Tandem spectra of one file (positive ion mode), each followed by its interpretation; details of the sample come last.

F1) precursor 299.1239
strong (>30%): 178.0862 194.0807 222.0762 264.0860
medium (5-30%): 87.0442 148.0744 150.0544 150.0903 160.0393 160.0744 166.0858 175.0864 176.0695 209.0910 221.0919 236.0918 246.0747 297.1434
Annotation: Ion formula probably C13H19N2O6+. Retention 24 s.
Peak formulas, by exact mass: 87.0442 C4H7O2+; 148.0744 C9H10NO+; 150.0544 C8H8NO2+; 150.0903 C9H12NO+; 160.0393 C9H6NO2+; 160.0744 C10H10NO+; 166.0858 C9H12NO2+; 175.0864 C10H11N2O+; 176.0695 C10H10NO2+; 178.0862 C10H12NO2+; 194.0807 C10H12NO3+; 209.0910 C10H13N2O3+; 221.0919 C11H13N2O3+; 222.0762 C11H12NO4+; 236.0918 C12H14NO4+; 246.0747 C13H12NO4+; 264.0860 C13H14NO5+

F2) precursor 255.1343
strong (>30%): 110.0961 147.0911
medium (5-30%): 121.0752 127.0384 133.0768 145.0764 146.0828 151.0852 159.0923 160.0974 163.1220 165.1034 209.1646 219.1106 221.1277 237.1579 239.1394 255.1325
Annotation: C12H19N2O4+; most likely C12H18N2O4 as [M+H]+. No structure assigned. This scan alone may not settle the call. Retention 38 s.
Peak formulas, by exact mass: 110.0961 C7H12N+; 121.0752 C7H9N2+; 127.0384 C6H7O3+; 145.0764 C9H9N2+; 146.0828 C9H10N2+•; 147.0911 C9H11N2+; 151.0852 C8H11N2O+; 159.0923 C10H11N2+; 160.0974 C7H14NO3+; 163.1220 C10H15N2+; 219.1106 C12H15N2O2+; 255.1325 precursor

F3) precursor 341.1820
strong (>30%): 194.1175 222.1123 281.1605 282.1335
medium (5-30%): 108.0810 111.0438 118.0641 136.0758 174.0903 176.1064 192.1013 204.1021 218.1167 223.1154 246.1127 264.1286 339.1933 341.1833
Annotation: Neutral losses: C2H4O2 to 281.1605. Candidate ion formulas, none certain: C15H25N4O5+ 0.63. Top candidate: [M+H]+ of C15H24N4O5. If C15H25N4O5+: main product ions: 282.1335 C14H20NO5+, 281.1605 C13H21N4O3+, 246.1127 C14H16NO3+, 222.1123 C12H16NO3+, 218.1167 C13H16NO2+, 204.1021 C12H14NO2+, 194.1175 C11H16NO2+, 192.1013 C11H14NO2+, 176.1064 C11H14NO+, 174.0903 C11H12NO+, 136.0758 C8H10NO+, 118.0641 C8H8N+, 111.0438 C6H7O2+, 108.0810 C7H10N+. Retention 39 s.

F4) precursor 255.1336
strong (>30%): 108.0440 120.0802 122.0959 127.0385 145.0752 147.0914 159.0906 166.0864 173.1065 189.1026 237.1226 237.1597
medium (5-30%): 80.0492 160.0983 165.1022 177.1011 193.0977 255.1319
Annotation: C12H19N2O4+; most likely C12H18N2O4 as [M+H]+. No structure assigned. This scan alone may not settle the call. Retention 41 s.
Peak formulas, by exact mass: 80.0492 C5H6N+; 108.0440 C6H6NO+; 120.0802 C8H10N+; 122.0959 C8H12N+; 127.0385 C6H7O3+; 145.0752 C9H9N2+; 147.0914 C9H11N2+; 159.0906 C10H11N2+; 160.0983 C10H12N2+•; 165.1022 C9H13N2O+; 166.0864 C9H12NO2+; 173.1065 C11H13N2+; 177.1011 C10H13N2O+; 189.1026 C11H13N2O+; 193.0977 C10H13N2O2+; 237.1226 C12H17N2O3+

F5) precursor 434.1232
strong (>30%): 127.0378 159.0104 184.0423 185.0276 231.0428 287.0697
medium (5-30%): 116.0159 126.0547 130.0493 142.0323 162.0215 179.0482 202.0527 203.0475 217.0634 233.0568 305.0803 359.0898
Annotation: C16H24N3O9S+; most likely C16H23N3O9S as [M+H]+. No structure assigned. Likely class: Carboxylic acids and derivatives. Retention 45 s.
Peak formulas, by exact mass: 116.0159 C4H6NOS+; 126.0547 C6H8NO2+; 127.0378 C6H7O3+; 130.0493 C5H8NO3+; 142.0323 C6H8NOS+; 159.0104 C6H7O3S+; 162.0215 C5H8NO3S+; 184.0423 C8H10NO2S+; 185.0276 C4H9O8+; 202.0527 C8H12NO3S+; 231.0428 C8H11N2O4S+; 233.0568 C8H13N2O4S+; 287.0697 C11H15N2O5S+; 305.0803 C11H17N2O6S+; 359.0898 C14H19N2O7S+

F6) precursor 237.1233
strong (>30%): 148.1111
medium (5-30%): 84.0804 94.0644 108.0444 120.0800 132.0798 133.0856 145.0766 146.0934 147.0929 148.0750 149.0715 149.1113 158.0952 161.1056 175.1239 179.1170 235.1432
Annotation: C12H17N2O3+; most likely C12H16N2O3 as [M+H]+. No structure assigned. Retention 46 s.
Peak formulas, by exact mass: 84.0804 C5H10N+; 94.0644 C6H8N+; 108.0444 C6H6NO+; 120.0800 C8H10N+; 132.0798 C9H10N+; 145.0766 C9H9N2+; 148.0750 C9H10NO+; 148.1111 C10H14N+; 149.0715 C8H9N2O+; 158.0952 C11H12N+; 161.1056 C10H13N2+; 179.1170 C10H15N2O+

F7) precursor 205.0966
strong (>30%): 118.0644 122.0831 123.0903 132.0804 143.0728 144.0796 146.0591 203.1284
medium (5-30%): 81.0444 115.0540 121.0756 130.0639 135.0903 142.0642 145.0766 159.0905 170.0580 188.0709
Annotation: Ion formula C11H13N2O2+; adduct and structure open. Retention 59 s.
Peak formulas, by exact mass: 81.0444 C4H5N2+; 115.0540 C9H7+; 118.0644 C8H8N+; 121.0756 C7H9N2+; 122.0831 C7H10N2+•; 123.0903 C7H11N2+; 130.0639 C9H8N+; 132.0804 C9H10N+; 135.0903 C8H11N2+; 142.0642 C10H8N+; 143.0728 C10H9N+•; 144.0796 C10H10N+; 146.0591 C9H8NO+; 159.0905 C10H11N2+; 188.0709 C11H10NO2+

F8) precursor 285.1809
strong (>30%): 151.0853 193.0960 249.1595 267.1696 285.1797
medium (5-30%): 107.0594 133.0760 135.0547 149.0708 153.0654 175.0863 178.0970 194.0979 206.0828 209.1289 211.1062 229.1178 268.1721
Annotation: Ion formula probably C14H25N2O4+. Retention 72 s.
Peak formulas, by exact mass: 107.0594 C6H7N2+; 133.0760 C8H9N2+; 135.0547 C7H7N2O+; 149.0708 C8H9N2O+; 151.0853 C8H11N2O+; 153.0654 C7H9N2O2+; 209.1289 C11H17N2O2+; 211.1062 C10H15N2O3+; 229.1178 C10H17N2O4+; 249.1595 C14H21N2O2+; 267.1696 C14H23N2O3+; 285.1797 precursor

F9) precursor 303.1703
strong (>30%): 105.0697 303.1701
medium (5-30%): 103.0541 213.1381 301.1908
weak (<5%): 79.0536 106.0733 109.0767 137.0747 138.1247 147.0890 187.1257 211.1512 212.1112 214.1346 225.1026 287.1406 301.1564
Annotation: Ion formula probably C17H23N2O3+. Retention 73 s.
Peak formulas, by exact mass: 103.0541 C8H7+; 105.0697 C8H9+; 109.0767 C6H9N2+; 213.1381 C14H17N2+; 303.1701 precursor

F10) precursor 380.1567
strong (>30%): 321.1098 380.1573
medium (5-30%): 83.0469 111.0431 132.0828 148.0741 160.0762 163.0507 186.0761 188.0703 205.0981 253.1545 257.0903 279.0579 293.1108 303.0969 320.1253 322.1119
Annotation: C16H22N5O6+; most likely C16H21N5O6 as [M+H]+. No structure assigned. Retention 77 s.

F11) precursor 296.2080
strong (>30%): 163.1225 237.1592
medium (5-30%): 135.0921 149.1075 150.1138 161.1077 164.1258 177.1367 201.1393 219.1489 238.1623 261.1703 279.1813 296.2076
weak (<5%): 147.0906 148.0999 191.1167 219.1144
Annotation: Neutral losses: H2O + NH3 to 261.1703. Retention 84 s.

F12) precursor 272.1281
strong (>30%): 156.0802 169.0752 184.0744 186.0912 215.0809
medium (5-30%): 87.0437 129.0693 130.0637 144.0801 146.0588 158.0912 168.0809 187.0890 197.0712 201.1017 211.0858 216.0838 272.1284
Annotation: Small ions: 156.0802 C11H10N+, 144.0801 C10H10N+, 129.0693 C10H9+, 87.0437 C4H7O2+. Retention 93 s.

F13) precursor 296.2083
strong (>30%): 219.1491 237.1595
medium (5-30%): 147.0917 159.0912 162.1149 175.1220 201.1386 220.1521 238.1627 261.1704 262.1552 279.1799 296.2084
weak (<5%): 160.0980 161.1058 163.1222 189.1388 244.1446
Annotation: Ion formula probably C14H26N5O2+. Retention 97 s.
Peak formulas, by exact mass: 147.0917 C9H11N2+; 159.0912 C10H11N2+; 175.1220 C11H15N2+; 201.1386 C13H17N2+; 219.1491 C13H19N2O+; 237.1595 C13H21N2O2+; 261.1704 C14H21N4O+; 279.1799 C14H23N4O2+; 296.2084 precursor

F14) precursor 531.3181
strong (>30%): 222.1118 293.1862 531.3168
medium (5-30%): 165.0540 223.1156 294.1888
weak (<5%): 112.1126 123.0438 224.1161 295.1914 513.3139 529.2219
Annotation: [M+H]+ of C28H42N4O6, probably Kukoamine A, O=C(CCc1ccc(O)c(O)c1)NCCCNCCCCNCCCNC(=O)CCc1ccc(O)c(O)c1. Retention 99 s.
Structure candidates for C28H42N4O6 [M+H]+, most likely first: Kukoamine A, O=C(CCc1ccc(O)c(O)c1)NCCCNCCCCNCCCNC(=O)CCc1ccc(O)c(O)c1 (80%); Kukoamine B, NCCCN(CCCCNCCCNC(=O)CCc1ccc(O)c(O)c1)C(=O)CCc1ccc(O)c(O)c1 (14%); not listed (6%)
Peak formulas, by exact mass: 165.0540 C9H9O3+ from *C(=O)CCc1ccc(O)c(O)c1; 222.1118 C12H16NO3+ from *CCCNC(=O)CCc1ccc(O)c(O)c1; 293.1862 C16H25N2O3+ from *CCCCNCCCNC(=O)CCc1ccc(O)c(O)c1; 531.3168 precursor

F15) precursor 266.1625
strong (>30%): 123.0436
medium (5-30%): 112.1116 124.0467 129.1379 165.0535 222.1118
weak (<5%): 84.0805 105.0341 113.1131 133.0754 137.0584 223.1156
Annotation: Small ions: 129.1379 C7H17N2+, 112.1116 C7H14N+. Candidate ion formulas, none certain: C12H20N5O2+ 0.09. Retention 101 s.

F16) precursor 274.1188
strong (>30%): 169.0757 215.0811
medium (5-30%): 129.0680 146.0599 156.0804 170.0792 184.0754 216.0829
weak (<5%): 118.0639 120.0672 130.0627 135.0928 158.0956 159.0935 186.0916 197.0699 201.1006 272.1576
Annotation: C14H16N3O3+; most likely C14H15N3O3 as [M+H]+. No structure assigned. Retention 104 s.
Structure candidates for C14H15N3O3 [M+H]+, most likely first: NC(=O)CC1NC(C(=O)O)Cc2c1[nH]c1ccccc21 (in silico) (20%); not listed (80%)
Peak formulas, by exact mass: 146.0599 C9H8NO+; 156.0804 C11H10N+; 169.0757 C11H9N2+; 184.0754 C12H10NO+; 215.0811 C12H11N2O2+

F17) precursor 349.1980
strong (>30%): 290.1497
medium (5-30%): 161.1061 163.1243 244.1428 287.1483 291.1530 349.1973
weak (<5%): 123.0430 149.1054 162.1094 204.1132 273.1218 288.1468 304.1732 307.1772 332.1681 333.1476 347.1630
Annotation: Unknown. Retention 107 s.

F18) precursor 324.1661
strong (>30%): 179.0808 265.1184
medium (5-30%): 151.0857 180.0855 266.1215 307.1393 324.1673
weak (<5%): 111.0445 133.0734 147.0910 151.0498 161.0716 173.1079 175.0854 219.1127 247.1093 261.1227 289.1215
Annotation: Neutral losses: NH3 to 307.1393. Retention 112 s.

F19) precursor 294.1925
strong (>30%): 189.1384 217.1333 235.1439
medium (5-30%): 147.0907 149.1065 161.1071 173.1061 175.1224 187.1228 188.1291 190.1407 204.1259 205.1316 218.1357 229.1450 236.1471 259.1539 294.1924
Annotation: C14H24N5O2+; most likely C14H23N5O2 as [M+H]+. No structure assigned. This scan alone may not settle the call. Retention 114 s.
Peak formulas, by exact mass: 147.0907 C9H11N2+; 149.1065 C9H13N2+; 161.1071 C10H13N2+; 173.1061 C11H13N2+; 175.1224 C11H15N2+; 187.1228 C12H15N2+; 189.1384 C12H17N2+; 204.1259 C12H16N2O+•; 217.1333 C13H17N2O+; 229.1450 C13H17N4+; 235.1439 C13H19N2O2+; 259.1539 C14H19N4O+; 294.1924 precursor

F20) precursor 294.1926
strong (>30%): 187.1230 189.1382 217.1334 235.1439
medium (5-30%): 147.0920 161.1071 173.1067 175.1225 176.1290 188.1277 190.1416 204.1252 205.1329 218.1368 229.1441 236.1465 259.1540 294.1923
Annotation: C14H24N5O2+; most likely C14H23N5O2 as [M+H]+. No structure assigned. This scan alone may not settle the call. Retention 115 s.
Peak formulas, by exact mass: 147.0920 C9H11N2+; 161.1071 C10H13N2+; 173.1067 C11H13N2+; 175.1225 C11H15N2+; 187.1230 C12H15N2+; 189.1382 C12H17N2+; 204.1252 C12H16N2O+•; 205.1329 C12H17N2O+; 217.1334 C13H17N2O+; 229.1441 C13H17N4+; 235.1439 C13H19N2O2+; 259.1540 C14H19N4O+; 294.1923 precursor

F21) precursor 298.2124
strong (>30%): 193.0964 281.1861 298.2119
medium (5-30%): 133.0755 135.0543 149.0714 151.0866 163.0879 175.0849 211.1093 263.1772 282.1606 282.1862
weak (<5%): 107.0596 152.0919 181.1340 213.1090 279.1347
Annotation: Ion formula probably C15H28N3O3+. This scan alone may not settle the call. Retention 126 s.
Peak formulas, by exact mass: 107.0596 C6H7N2+; 133.0755 C8H9N2+; 135.0543 C7H7N2O+; 149.0714 C8H9N2O+; 151.0866 C8H11N2O+; 181.1340 C10H17N2O+; 281.1861 C15H25N2O3+; 298.2119 precursor

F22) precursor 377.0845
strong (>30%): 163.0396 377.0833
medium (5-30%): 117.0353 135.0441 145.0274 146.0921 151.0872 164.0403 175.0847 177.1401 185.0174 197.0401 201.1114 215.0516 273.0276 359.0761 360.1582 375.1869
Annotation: Tentatively Chlorogenic Acid, O=C(C=Cc1ccc(O)c(O)c1)OC1CC(O)(C(=O)O)CC(O)C1O (C16H18O9, [M+Na]+). Retention 129 s.
Structure candidates for C16H18O9 [M+Na]+, most likely first: Chlorogenic Acid, O=C(C=Cc1ccc(O)c(O)c1)OC1CC(O)(C(=O)O)CC(O)C1O (54%); Cryptochlorogenic acid, O=C(C=Cc1ccc(O)c(O)c1)OC1C(O)CC(O)(C(=O)O)CC1O (13%); 1-Caffeoylquinic acid, O=C(C=Cc1ccc(O)c(O)c1)OC1(C(=O)O)CC(O)C(O)C(O)C1 (5%); not listed (28%)
Peak formulas, by exact mass: 135.0441 C8H7O2+; 145.0274 C9H5O2+; 163.0396 C9H7O3+; 197.0401 C7H10NaO5+; 215.0516 C7H12NaO6+; 377.0833 precursor

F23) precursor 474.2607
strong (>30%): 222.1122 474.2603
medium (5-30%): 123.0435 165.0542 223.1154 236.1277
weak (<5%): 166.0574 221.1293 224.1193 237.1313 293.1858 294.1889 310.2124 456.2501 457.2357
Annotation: [M+H]+ of C25H35N3O6, probably Di-dihydrocaffeoyl spermidine, O=C(CCc1ccc(O)c(O)c1)NCCCCNCCCNC(=O)CCc1ccc(O)c(O)c1. Retention 163 s.
Structure candidates for C25H35N3O6 [M+H]+, most likely first: Di-dihydrocaffeoyl spermidine, O=C(CCc1ccc(O)c(O)c1)NCCCCNCCCNC(=O)CCc1ccc(O)c(O)c1 (80%); NCCCCN(CCCNC(=O)CCc1ccc(O)c(O)c1)C(=O)CCc1ccc(O)c(O)c1 (6%); NCCCNCCCCN(C(=O)CCc1ccc(O)c(O)c1)C(=O)CCc1ccc(O)c(O)c1 (3%); NCCCN(CCCCNC(=O)CCc1ccc(O)c(O)c1)C(=O)CCc1ccc(O)c(O)c1 (3%); not listed (8%)
Peak formulas, by exact mass: 123.0435 C7H7O2+ from *Cc1ccc(O)c(O)c1; 165.0542 C9H9O3+ from *C(=O)CCc1ccc(O)c(O)c1; 222.1122 C12H16NO3+ from *CCCNC(=O)CCc1ccc(O)c(O)c1; 236.1277 C13H18NO3+ from *CCCCNC(=O)CCc1ccc(O)c(O)c1; 293.1858 C16H25N2O3+; 474.2603 precursor

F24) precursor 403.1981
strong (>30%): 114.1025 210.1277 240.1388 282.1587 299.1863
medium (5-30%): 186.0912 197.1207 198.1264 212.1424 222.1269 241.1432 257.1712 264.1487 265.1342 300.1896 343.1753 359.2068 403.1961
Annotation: Neutral losses: CO2 to 359.2068, C2H4O2 to 343.1753. Candidate ion formulas, none certain: C20H27N4O5+ 0.27. Retention 173 s.

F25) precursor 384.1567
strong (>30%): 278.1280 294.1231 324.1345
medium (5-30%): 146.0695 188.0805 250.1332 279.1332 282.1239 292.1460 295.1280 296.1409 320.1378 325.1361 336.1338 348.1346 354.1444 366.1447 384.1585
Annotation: Ion formula probably C20H22N3O5+. Retention 178 s.
Peak formulas, by exact mass: 146.0695 C8H8N3+; 188.0805 C10H10N3O+; 250.1332 C16H16N3+; 278.1280 C17H16N3O+; 282.1239 C16H16N3O2+; 294.1231 C17H16N3O2+; 320.1378 C19H18N3O2+; 336.1338 C19H18N3O3+; 348.1346 C20H18N3O3+; 354.1444 C19H20N3O4+; 366.1447 C20H20N3O4+; 384.1585 precursor

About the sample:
Source: Solanum tuberosum
Acquired on: maXis
Study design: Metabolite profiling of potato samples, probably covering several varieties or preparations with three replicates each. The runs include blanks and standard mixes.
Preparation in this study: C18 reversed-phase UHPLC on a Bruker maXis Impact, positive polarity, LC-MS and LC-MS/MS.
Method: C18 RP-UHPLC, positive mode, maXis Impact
Study: Food potato 2018
Accession: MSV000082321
